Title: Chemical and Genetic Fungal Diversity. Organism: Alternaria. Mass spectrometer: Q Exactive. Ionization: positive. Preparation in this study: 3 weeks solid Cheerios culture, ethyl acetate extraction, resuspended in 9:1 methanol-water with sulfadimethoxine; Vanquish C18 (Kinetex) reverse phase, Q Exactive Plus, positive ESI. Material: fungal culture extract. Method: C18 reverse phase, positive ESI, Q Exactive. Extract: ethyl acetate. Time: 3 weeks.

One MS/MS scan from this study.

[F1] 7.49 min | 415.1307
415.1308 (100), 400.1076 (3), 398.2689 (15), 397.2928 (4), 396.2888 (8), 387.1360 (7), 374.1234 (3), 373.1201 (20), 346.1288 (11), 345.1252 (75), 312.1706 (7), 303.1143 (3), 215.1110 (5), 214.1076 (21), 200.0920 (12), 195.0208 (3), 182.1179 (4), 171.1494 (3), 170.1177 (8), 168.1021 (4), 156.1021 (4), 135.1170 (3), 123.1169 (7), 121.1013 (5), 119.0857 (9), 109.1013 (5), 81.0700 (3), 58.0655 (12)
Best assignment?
Ion C23H24ClO5+, likely [M+H]+ of C23H23ClO5; structure open. (p = 0.71).
Possible structures for C23H23ClO5 [M+H]+ (probability): Rubrorotiorin, CCC(C)C=C(C)C=CC1=CC2=C(Cl)C(=O)C3(C)OC(=O)C(C(C)=O)=C3C2=CO1: 0.43 | CCC(C)C=C(C)C=CC1=CC2=C(Cl)C3=C(C(C)=O)C(=O)OC3(C)C(=O)C2=CO1: 0.11 | not listed: 0.46
